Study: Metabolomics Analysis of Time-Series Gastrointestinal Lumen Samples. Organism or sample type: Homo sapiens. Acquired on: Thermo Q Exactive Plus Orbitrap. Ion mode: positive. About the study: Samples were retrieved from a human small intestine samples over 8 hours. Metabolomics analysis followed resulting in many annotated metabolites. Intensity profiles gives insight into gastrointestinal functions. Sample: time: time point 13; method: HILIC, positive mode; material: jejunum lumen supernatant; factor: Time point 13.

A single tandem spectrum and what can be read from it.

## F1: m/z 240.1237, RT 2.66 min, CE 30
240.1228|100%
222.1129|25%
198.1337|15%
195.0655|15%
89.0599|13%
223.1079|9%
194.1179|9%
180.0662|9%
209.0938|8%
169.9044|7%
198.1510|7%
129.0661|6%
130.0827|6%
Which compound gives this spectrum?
Tentative composition C12H18NO4+.
Annotated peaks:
  240.1228: C12H18NO4+ precursor
  222.1129: C12H16NO3+ loss of H2O
  195.0655: C10H11O4+ loss of C2H7N
  194.1179: C11H16NO2+ loss of CH2O2
  180.0662: C9H10NO3+ loss of C3H8O
  89.0599: C4H9O2+
